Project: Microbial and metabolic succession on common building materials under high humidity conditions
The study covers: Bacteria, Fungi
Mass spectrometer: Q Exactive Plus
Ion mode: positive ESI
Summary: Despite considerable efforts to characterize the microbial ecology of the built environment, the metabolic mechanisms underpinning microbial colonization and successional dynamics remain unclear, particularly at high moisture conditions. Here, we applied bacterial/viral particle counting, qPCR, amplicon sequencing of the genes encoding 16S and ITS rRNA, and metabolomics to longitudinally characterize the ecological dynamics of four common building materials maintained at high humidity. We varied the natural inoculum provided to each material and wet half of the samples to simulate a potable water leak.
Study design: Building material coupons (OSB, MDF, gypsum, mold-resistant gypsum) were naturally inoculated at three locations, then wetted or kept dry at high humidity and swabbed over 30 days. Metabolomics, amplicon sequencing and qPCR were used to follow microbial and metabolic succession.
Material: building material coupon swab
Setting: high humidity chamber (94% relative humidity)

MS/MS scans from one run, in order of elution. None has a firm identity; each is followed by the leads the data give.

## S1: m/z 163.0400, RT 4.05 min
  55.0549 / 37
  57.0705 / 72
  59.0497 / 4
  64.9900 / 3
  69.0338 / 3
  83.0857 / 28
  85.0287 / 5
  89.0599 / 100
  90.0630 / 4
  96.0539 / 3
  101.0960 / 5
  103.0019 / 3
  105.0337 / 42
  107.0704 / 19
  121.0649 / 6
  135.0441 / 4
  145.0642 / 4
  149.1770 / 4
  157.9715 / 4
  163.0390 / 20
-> Small ions: 89.0599 C4H9O2+, 85.0287 C4H5O2+.

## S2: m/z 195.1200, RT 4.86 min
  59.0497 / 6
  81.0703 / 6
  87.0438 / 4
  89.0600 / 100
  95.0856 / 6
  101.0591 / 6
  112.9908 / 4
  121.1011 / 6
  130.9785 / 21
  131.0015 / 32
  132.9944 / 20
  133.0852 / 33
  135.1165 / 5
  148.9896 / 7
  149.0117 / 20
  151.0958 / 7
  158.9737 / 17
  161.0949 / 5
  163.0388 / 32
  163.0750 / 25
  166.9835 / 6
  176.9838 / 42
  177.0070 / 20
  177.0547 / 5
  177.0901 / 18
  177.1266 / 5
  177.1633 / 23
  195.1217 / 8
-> Small ions: 121.1011 C9H13+, 95.0856 C7H11+, 81.0703 C6H9+.

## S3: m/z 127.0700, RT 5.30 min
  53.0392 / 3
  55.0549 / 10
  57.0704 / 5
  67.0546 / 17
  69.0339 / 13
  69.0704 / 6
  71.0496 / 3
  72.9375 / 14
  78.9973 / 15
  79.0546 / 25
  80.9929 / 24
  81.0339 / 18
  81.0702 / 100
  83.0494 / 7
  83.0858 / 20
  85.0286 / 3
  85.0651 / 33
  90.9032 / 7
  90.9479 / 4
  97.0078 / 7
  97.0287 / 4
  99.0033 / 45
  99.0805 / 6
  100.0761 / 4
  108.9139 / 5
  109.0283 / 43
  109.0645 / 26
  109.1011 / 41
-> No confident match or formula.

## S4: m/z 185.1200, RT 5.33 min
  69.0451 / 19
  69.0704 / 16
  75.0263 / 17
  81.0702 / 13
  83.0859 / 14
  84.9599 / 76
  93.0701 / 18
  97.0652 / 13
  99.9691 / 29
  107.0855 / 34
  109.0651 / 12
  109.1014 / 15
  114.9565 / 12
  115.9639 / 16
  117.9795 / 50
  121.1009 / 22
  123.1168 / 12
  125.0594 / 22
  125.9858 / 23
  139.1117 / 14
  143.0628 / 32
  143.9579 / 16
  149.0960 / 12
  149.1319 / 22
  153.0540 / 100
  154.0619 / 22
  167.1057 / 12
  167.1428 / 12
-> Unknown.

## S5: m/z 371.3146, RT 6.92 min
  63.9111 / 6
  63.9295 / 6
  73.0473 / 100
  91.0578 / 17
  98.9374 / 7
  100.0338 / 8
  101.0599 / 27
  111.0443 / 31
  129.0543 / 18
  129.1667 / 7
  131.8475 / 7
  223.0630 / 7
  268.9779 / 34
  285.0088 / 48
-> Likely siloxane background ion. (p = 0.95)

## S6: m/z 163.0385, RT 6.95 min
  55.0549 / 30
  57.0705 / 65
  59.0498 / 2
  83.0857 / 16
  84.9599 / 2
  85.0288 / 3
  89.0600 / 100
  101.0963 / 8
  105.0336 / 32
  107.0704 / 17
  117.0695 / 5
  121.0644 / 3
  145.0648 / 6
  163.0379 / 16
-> Small ions: 89.0600 C4H9O2+, 55.0549 C4H7+.

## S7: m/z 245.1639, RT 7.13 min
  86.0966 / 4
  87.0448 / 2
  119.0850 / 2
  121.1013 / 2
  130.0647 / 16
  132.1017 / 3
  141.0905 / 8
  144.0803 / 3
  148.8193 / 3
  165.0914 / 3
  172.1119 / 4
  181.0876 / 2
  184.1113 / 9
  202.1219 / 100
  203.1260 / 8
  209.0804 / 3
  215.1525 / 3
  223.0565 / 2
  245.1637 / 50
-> C15H21N2O+; most likely C15H20N2O as [M+H]+. No structure assigned. (p = 0.81).
Annotated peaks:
m/z 245.1637 C15H21N2O+ (precursor)
m/z 202.1219 C13H16NO+ loss of C2H5N
m/z 184.1113 C13H14N+ loss of C2H7NO
m/z 130.0647 C9H8N+
m/z 86.0966 C5H12N+

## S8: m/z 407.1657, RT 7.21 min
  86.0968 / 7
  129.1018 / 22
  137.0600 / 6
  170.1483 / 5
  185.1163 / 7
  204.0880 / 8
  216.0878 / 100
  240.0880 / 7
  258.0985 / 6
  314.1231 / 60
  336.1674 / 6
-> Small ions: 137.0600 C8H9O2+, 86.0968 C5H12N+.

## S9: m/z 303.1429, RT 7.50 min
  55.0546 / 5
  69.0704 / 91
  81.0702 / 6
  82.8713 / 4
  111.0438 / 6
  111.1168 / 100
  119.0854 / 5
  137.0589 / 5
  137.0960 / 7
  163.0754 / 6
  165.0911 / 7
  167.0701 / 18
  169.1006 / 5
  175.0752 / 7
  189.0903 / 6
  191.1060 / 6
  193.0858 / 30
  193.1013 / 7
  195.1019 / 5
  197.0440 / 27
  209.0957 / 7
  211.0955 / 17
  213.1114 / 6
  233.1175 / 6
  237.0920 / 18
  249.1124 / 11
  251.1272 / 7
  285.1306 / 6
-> C14H23O7+; most likely C14H22O7 as [M+H]+. No structure assigned. (p = 0.79).
Annotated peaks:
m/z 249.1124 C14H17O4+ loss of 3 H2O
m/z 213.1114 C11H17O4+ loss of C3H6O3
m/z 211.0955 C11H15O4+ loss of C3H8O3
m/z 195.1019 C11H15O3+
m/z 193.0858 C11H13O3+
m/z 191.1060 C12H15O2+
m/z 189.0903 C12H13O2+
m/z 175.0752 C11H11O2+
m/z 169.1006 C13H13+
m/z 167.0701 C9H11O3+
m/z 165.0911 C10H13O2+
m/z 163.0754 C10H11O2+
m/z 137.0960 C9H13O+
m/z 137.0589 C8H9O2+
m/z 119.0854 C9H11+
m/z 111.1168 C8H15+
m/z 111.0438 C6H7O2+
m/z 81.0702 C6H9+
m/z 69.0704 C5H9+
m/z 55.0546 C4H7+

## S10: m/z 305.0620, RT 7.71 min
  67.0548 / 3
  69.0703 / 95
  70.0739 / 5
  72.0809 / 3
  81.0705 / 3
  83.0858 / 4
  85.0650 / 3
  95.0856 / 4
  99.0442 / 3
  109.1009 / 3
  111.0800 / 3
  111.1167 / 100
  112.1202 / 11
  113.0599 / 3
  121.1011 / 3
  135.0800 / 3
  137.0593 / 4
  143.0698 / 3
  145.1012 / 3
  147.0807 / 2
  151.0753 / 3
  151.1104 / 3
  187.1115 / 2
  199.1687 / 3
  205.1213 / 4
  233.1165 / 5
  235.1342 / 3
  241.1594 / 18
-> Composition C13H14NaO7+; not identified further. This ion alone may not settle the call. Some main peaks are unassigned, so the spectrum may be mixed.

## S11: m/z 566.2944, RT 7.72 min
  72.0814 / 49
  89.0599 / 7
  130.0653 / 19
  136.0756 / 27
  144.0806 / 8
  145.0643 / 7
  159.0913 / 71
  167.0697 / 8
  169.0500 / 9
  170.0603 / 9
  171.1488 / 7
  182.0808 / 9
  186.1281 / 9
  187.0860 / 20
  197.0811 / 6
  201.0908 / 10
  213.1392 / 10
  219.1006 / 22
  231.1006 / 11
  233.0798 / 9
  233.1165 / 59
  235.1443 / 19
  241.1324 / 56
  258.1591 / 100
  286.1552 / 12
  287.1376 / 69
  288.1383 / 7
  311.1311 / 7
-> Best ion formula, uncertain: C30H40N5O6+. (p = 0.83).
Annotated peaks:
m/z 287.1376 C16H19N2O3+
m/z 286.1552 C16H20N3O2+
m/z 258.1591 C15H20N3O+
m/z 241.1324 C15H17N2O+
m/z 235.1443 C13H19N2O2+
m/z 233.1165 C14H17O3+
m/z 233.0798 C13H13O4+
m/z 231.1006 C14H15O3+
m/z 219.1006 C13H15O3+
m/z 213.1392 C14H17N2+
m/z 201.0908 C13H13O2+
m/z 187.0860 C11H11N2O+
m/z 186.1281 C13H16N+
m/z 182.0808 C9H12NO3+
m/z 171.1488 C9H19N2O+
m/z 170.0603 C11H8NO+
m/z 167.0697 C9H11O3+
m/z 159.0913 C10H11N2+
m/z 145.0643 C10H9O+
m/z 144.0806 C10H10N+
m/z 136.0756 C8H10NO+
m/z 130.0653 C9H8N+
m/z 72.0814 C4H10N+
Structure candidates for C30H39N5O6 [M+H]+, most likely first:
Psegynamide C, CC(C)C(NC(=O)C(N)Cc1c[nH]c2ccccc12)C(=O)NC(C(=O)NC(Cc1ccc(O)cc1)C(=O)O)C(C)C 0.10
CCCC(N)C(=O)NC(Cc1c[nH]c2ccccc12)C(=O)NC(C(=O)NC(Cc1ccc(O)cc1)C(=O)O)C(C)C (in silico) 0.04
other 0.86

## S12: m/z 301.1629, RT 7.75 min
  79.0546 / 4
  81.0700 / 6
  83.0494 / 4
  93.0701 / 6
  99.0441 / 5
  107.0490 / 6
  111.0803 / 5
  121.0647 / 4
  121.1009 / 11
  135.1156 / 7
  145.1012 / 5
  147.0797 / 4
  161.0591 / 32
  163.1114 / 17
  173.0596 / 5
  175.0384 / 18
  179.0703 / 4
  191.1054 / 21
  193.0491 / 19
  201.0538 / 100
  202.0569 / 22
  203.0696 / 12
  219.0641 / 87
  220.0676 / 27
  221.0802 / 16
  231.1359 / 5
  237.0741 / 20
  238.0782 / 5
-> Best ion formula, uncertain: C15H25O6+. A better scan would help confirm this. Some main peaks are unassigned, so the spectrum may be mixed.

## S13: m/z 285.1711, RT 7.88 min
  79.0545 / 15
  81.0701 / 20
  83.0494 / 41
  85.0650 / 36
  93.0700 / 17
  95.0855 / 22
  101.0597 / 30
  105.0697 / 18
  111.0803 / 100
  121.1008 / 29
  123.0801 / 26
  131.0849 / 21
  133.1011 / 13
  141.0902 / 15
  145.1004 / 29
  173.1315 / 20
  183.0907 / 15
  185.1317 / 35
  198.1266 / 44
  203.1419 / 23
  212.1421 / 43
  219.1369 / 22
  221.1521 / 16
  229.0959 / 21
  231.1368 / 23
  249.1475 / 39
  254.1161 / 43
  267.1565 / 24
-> Small ions: 133.1011 C10H13+, 121.1008 C9H13+, 111.0803 C7H11O+, 105.0697 C8H9+, 101.0597 C5H9O2+, 95.0855 C7H11+, 93.0700 C7H9+, 85.0650 C5H9O+, 83.0494 C5H7O+, 81.0701 C6H9+, 79.0545 C6H7+. Ranked ion formulas (unconfirmed): C14H26N2O2P+ (score 0.11, explains 86%).

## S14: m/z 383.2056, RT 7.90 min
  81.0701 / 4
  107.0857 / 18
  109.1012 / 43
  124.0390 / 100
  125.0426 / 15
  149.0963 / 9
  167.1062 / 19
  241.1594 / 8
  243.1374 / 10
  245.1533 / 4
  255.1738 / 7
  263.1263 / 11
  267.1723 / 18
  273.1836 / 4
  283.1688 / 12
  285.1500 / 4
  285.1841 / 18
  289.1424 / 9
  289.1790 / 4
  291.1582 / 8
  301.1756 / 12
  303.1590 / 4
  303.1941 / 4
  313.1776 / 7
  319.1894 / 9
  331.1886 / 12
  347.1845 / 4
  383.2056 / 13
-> Composition C20H31O7+; not identified further. This ion alone may not settle the call.

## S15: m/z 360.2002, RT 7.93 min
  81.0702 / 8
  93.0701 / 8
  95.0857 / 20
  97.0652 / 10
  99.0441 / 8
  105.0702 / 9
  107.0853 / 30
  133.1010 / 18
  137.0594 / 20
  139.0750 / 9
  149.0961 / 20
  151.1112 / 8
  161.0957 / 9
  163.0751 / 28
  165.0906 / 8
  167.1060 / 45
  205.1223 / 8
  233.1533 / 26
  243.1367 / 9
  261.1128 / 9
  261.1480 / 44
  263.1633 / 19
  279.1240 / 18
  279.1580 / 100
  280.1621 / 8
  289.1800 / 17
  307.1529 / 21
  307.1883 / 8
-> C17H30NO7+; most likely C17H26O7 as [M+NH4]+. No structure assigned. (p = 0.81).
Annotated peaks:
m/z 307.1529 C17H23O5+ loss of 2 H2O + NH3
m/z 279.1580 C16H23O4+ loss of CH7NO3
m/z 263.1633 C16H23O3+ loss of CH7NO4
m/z 261.1480 C16H21O3+ loss of CH9NO4
m/z 261.1128 C15H17O4+ loss of C2H13NO3
m/z 243.1367 C16H19O2+
m/z 233.1533 C15H21O2+
m/z 167.1060 C10H15O2+
m/z 165.0906 C10H13O2+
m/z 163.0751 C10H11O2+
m/z 161.0957 C11H13O+
m/z 151.1112 C10H15O+
m/z 149.0961 C10H13O+
m/z 139.0750 C8H11O2+
m/z 137.0594 C8H9O2+
m/z 133.1010 C10H13+
m/z 107.0853 C8H11+
m/z 105.0702 C8H9+
m/z 99.0441 C5H7O2+
m/z 97.0652 C6H9O+
m/z 95.0857 C7H11+
m/z 93.0701 C7H9+
m/z 81.0702 C6H9+

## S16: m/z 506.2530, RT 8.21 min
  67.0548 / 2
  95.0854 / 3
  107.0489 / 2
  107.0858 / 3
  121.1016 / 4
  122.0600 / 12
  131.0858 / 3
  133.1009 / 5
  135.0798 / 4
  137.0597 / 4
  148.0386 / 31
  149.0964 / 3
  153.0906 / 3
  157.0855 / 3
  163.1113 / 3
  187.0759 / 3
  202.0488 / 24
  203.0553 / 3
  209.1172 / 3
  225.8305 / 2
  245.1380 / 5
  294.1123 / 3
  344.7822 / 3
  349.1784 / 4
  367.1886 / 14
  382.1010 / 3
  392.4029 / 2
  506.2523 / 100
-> Best ion formula, uncertain: C30H36NO6+. (p = 0.59).
Annotated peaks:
m/z 506.2523 C30H36NO6+ (precursor)
m/z 367.1886 C23H27O4+
m/z 349.1784 C23H25O3+
m/z 294.1123 C18H16NO3+
m/z 245.1380 C12H21O5+
m/z 209.1172 C12H17O3+
m/z 203.0553 C8H11O6+
m/z 202.0488 C11H8NO3+
m/z 187.0759 C12H11O2+
m/z 163.1113 C11H15O+
m/z 157.0855 C8H13O3+
m/z 153.0906 C9H13O2+
m/z 149.0964 C10H13O+
m/z 148.0386 C8H6NO2+
m/z 137.0597 C8H9O2+
m/z 135.0798 C9H11O+
m/z 133.1009 C10H13+
m/z 131.0858 C10H11+
m/z 122.0600 C7H8NO+
m/z 121.1016 C9H13+
m/z 107.0858 C8H11+
m/z 107.0489 C7H7O+
m/z 95.0854 C7H11+
m/z 67.0548 C5H7+

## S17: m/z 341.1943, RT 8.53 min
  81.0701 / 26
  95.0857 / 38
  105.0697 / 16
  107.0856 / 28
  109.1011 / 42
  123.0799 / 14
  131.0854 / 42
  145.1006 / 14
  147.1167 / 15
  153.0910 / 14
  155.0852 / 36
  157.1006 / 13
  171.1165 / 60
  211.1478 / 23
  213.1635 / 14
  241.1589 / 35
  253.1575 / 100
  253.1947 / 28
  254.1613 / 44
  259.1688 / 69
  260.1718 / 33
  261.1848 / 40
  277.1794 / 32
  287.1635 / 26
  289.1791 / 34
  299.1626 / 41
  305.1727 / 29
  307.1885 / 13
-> C18H29O6+; most likely C18H28O6 as [M+H]+. No structure assigned. (p = 0.84).
Annotated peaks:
m/z 305.1727 C18H25O4+ loss of 2 H2O
m/z 287.1635 C18H23O3+ loss of 3 H2O
m/z 277.1794 C17H25O3+ loss of CH2O2 + H2O
m/z 261.1848 C17H25O2+ loss of CH4O4
m/z 259.1688 C17H23O2+ loss of CH6O4
m/z 241.1589 C17H21O+
m/z 213.1635 C16H21+
m/z 211.1478 C16H19+
m/z 171.1165 C13H15+
m/z 157.1006 C12H13+
m/z 155.0852 C12H11+
m/z 153.0910 C9H13O2+
m/z 147.1167 C11H15+
m/z 145.1006 C11H13+
m/z 131.0854 C10H11+
m/z 123.0799 C8H11O+
m/z 109.1011 C8H13+
m/z 107.0856 C8H11+
m/z 105.0697 C8H9+
m/z 95.0857 C7H11+
m/z 81.0701 C6H9+

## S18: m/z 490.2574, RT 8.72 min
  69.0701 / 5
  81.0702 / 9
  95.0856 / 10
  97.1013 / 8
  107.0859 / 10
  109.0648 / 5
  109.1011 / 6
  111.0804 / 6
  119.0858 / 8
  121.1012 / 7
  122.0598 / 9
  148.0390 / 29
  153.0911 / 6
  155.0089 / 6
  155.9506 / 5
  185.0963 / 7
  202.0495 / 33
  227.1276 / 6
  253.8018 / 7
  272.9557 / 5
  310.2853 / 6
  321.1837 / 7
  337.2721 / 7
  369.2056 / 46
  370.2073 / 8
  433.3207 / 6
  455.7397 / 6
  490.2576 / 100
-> Best ion formula, uncertain: C30H36NO5+. (p = 0.58).
Annotated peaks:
m/z 490.2576 C30H36NO5+ (precursor)
m/z 369.2056 C23H29O4+
m/z 321.1837 C22H25O2+
m/z 227.1276 C12H19O4+
m/z 202.0495 C11H8NO3+
m/z 185.0963 C13H13O+
m/z 153.0911 C9H13O2+
m/z 148.0390 C8H6NO2+
m/z 122.0598 C7H8NO+
m/z 121.1012 C9H13+
m/z 119.0858 C9H11+
m/z 111.0804 C7H11O+
m/z 109.1011 C8H13+
m/z 109.0648 C7H9O+
m/z 107.0859 C8H11+
m/z 97.1013 C7H13+
m/z 95.0856 C7H11+
m/z 81.0702 C6H9+
m/z 69.0701 C5H9+

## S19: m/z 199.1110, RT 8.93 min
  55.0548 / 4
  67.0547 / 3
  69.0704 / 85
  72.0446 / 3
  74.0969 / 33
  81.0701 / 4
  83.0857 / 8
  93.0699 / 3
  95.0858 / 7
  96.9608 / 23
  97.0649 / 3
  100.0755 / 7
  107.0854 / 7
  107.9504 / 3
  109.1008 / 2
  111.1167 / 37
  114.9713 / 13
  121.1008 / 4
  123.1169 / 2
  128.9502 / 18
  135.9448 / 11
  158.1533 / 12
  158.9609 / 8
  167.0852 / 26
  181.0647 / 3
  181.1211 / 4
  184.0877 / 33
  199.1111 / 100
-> Best ion formula, uncertain: C14H15O+.
